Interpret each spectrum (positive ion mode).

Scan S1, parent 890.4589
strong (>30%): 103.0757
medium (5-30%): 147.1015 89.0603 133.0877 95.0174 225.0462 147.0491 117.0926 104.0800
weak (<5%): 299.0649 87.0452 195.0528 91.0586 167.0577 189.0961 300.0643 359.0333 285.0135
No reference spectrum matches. No formula scored well. Low-mass fragments fit 117.0926 C6H13O2+, 89.0603 C4H9O2+. Retention 10.4 min.

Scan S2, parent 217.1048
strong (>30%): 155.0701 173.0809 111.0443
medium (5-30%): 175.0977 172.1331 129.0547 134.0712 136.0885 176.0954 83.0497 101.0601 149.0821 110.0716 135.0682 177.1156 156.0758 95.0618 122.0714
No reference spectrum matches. No formula scored well. Low-mass fragments fit 122.0714 C6H8N3+, 110.0716 C5H8N3+. Retention 10.5 min.

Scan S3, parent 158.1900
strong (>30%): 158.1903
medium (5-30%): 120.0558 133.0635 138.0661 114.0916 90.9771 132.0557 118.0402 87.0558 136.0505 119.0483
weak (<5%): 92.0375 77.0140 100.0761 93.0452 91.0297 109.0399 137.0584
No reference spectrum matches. No formula scored well. Retention 10.4 min.

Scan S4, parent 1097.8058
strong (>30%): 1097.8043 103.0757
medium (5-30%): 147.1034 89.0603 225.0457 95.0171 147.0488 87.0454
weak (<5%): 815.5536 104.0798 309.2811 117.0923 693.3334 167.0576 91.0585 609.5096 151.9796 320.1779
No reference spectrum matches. No formula scored well. Low-mass fragments fit 89.0603 C4H9O2+, 87.0454 C4H7O2+. Retention 10.4 min.

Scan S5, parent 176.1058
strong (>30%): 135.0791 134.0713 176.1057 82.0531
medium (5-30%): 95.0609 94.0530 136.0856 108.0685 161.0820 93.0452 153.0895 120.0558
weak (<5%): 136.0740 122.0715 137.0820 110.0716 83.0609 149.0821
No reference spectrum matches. No formula scored well. Low-mass fragments fit 134.0713 C7H8N3+, 120.0558 C6H6N3+. Retention 10.6 min.

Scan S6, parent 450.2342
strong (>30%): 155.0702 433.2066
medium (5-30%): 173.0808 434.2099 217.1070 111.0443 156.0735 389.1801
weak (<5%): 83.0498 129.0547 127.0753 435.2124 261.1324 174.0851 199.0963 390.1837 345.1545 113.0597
Likely 1,4,7,14,17,20-hexaoxacyclohexacosane-8,13,21,26-tetrone, O=C1CCCCC(=O)OCCOCCOC(=O)CCCCC(=O)OCCOCCO1 (C20H32O10, [M+NH4]+). (p = 0.74). Retention 10.4 min.
Possible structures for C20H32O10 [M+NH4]+ (probability): 1,4,7,14,17,20-hexaoxacyclohexacosane-8,13,21,26-tetrone, O=C1CCCCC(=O)OCCOCCOC(=O)CCCCC(=O)OCCOCCO1 0.74 | something else 0.26
Peak formulas, by exact mass: 83.0498 C5H7O+ | 111.0443 C6H7O2+ | 173.0808 C8H13O4+ | 217.1070 C10H17O5+ | 389.1801 C18H29O9+ loss of C2H7NO | 433.2066 C20H33O10+ loss of NH3

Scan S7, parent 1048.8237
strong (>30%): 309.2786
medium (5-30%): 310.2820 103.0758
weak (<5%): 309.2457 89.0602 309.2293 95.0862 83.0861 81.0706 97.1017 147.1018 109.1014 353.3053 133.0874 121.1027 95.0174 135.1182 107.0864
Ion C58H114NO14+, likely [M+NH4]+ of C58H110O14; structure open. (p = 0.87). Retention 10.6 min.
Possible structures for C58H110O14 [M+NH4]+ (probability): CCCCCCCCC=CCCCCCCCC(=O)OCCOCCOCCOCCOCCOCCOCCOCCOCCOCCOCCOC(=O)CCCCCCCC=CCCCCCCCC (in silico) 0.20 | something else 0.80
Peak formulas, by exact mass: 103.0758 C5H11O2+ | 309.2457 C19H33O3+ | 309.2786 C20H37O2+

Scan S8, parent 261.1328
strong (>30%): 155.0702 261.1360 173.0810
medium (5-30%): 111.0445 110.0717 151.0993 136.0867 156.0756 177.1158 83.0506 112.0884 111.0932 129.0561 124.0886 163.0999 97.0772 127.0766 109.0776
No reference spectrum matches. Tentative formulas, best first: C12H21O6+ 0.14. Low-mass fragments fit 129.0561 C6H9O3+, 127.0766 C7H11O2+, 111.0932 C6H11N2+, 109.0776 C6H9N2+, 97.0772 C5H9N2+, 83.0506 C5H7O+. Retention 10.4 min.

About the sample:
Acquired on: Q Exactive
Preparation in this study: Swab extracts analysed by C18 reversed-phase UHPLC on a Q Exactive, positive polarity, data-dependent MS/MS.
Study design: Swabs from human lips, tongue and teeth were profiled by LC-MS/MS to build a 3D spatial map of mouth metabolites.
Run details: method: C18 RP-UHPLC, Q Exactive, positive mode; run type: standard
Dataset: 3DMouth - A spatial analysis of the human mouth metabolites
